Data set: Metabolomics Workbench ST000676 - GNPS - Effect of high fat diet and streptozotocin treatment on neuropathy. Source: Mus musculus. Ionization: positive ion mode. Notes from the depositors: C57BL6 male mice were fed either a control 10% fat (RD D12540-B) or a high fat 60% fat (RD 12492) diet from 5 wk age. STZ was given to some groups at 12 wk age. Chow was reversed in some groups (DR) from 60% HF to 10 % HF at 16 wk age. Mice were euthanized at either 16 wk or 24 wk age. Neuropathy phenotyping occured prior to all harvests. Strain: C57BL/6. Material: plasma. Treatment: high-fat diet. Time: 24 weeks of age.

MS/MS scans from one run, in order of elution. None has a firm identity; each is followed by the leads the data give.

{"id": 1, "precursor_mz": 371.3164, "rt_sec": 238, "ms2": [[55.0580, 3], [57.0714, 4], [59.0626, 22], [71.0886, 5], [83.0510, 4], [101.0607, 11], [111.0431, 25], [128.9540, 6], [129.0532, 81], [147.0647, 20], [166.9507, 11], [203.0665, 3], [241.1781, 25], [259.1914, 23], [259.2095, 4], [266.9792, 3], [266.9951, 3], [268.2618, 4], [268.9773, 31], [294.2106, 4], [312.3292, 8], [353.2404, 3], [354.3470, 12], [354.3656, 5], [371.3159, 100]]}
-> The ion is C22H43O4+. This scan alone may not settle the call.

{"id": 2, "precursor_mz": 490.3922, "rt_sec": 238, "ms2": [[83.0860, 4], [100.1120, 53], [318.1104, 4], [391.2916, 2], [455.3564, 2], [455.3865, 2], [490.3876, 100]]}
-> Likely formula C30H51NO4 ([M+H]+, ion C30H52NO4+). Likely class: Steroids and steroid derivatives. This scan alone may not settle the call.
Fragment ions: 83.0860 = C6H11+ | 100.1120 = C6H14N+ | 490.3876 = C30H52NO4+ precursor

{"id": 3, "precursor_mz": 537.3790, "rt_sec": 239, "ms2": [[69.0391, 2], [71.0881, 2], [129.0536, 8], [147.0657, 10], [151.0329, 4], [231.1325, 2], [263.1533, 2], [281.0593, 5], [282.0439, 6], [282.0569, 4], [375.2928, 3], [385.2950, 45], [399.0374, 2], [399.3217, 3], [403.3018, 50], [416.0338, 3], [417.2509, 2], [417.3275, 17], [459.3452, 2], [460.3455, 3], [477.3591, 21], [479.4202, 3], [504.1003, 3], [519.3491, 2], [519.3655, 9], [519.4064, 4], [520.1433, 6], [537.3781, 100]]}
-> Losses from the precursor: H2O to 519.3655, C2H4O2 to 477.3591.
